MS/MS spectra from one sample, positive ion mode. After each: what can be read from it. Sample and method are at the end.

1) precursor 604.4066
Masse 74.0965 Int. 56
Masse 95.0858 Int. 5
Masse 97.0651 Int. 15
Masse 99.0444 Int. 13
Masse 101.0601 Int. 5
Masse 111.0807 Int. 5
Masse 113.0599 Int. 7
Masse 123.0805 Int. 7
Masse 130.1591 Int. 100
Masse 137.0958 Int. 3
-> Formula candidates: C31H58NO10+, score 0.39. Small ions: 130.1591 C8H20N+, 74.0965 C4H12N+. tR 474 s.

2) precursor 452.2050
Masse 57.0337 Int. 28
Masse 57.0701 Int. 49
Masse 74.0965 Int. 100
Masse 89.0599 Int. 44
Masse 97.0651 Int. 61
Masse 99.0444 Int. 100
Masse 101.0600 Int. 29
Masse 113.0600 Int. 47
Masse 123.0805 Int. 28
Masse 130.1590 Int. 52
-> Formula candidates: C19H35NO9P+, score 0.17. Small ions: 130.1590 C8H20N+, 89.0599 C4H9O2+, 74.0965 C4H12N+, 57.0701 C4H9+, 57.0337 C3H5O+. Commonly read as 89.0599 (polyethylene glycol unit), though other structures fit. tR 479 s.

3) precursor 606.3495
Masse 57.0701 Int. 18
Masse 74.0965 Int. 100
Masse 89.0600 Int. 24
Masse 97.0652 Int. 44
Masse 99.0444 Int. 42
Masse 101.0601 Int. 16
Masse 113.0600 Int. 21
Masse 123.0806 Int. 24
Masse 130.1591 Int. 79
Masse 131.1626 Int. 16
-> Formula candidates: C29H52NO12+, score 0.20. Small ions: 130.1591 C8H20N+, 101.0601 C5H9O2+, 89.0600 C4H9O2+, 74.0965 C4H12N+, 57.0701 C4H9+. Commonly read as 89.0600 (polyethylene glycol unit), though other structures fit. tR 479 s.

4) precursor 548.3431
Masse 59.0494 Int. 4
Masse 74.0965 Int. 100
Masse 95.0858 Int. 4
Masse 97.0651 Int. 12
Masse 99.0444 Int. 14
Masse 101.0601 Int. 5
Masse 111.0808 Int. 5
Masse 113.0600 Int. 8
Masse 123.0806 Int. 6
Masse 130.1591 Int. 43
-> Formula candidates: C27H50NO10+, score 0.40. Small ions: 130.1591 C8H20N+, 74.0965 C4H12N+. tR 481 s.

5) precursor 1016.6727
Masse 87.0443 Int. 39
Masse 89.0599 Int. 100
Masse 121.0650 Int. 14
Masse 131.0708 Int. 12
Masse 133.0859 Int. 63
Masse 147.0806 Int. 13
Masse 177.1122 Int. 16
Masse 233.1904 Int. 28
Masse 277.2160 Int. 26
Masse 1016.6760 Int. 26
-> Ion C50H98NO19+, likely [M+NH4]+ of C50H94O19; structure open. tR 485 s.
Peak assignments: m/z 1016.6760 precursor; m/z 277.2160 C18H29O2+; m/z 233.1904 C16H25O+; m/z 177.1122 C8H17O4+; m/z 147.0806 C10H11O+; m/z 133.0859 C6H13O3+; m/z 131.0708 C6H11O3+; m/z 121.0650 C8H9O+; m/z 89.0599 C4H9O2+; m/z 87.0443 C4H7O2+
Possible structures for C50H94O19 [M+NH4]+ (probability): CC(C)(C)CC(C)(C)c1ccc(OCCOCCOCCOCCOCCOCCOCCOCCOCCOCCOCCOCCOCCOCCOCCOCCOCCOCCO)cc1 (0.48); CCCCCCCCc1ccc(OCCOCCOCCOCCOCCOCCOCCOCCOCCOCCOCCOCCOCCOCCOCCOCCOCCOCCO)cc1 (0.21); none of these (0.31)

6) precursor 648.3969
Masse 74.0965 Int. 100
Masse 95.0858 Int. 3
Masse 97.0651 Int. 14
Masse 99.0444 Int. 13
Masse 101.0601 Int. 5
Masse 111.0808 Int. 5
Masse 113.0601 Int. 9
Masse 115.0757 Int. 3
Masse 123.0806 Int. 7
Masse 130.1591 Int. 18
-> Formula candidates: C32H58NO12+, score 0.17. Small ions: 130.1591 C8H20N+, 74.0965 C4H12N+. tR 486 s.

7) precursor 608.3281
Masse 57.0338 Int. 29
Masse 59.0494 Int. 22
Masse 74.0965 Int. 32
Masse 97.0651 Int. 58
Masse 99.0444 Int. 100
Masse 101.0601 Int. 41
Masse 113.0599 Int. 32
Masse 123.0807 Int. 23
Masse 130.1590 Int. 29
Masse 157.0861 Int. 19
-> Best ion formula, uncertain: C28H50NO13+. tR 497 s.
Peak assignments: m/z 157.0861 C8H13O3+; m/z 113.0599 C6H9O2+; m/z 101.0601 C5H9O2+; m/z 99.0444 C5H7O2+; m/z 97.0651 C6H9O+; m/z 59.0494 C3H7O+; m/z 57.0338 C3H5O+

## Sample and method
Organism listed for the study: Cyanobacteria
Mass spectrometer: Q Exactive
Preparation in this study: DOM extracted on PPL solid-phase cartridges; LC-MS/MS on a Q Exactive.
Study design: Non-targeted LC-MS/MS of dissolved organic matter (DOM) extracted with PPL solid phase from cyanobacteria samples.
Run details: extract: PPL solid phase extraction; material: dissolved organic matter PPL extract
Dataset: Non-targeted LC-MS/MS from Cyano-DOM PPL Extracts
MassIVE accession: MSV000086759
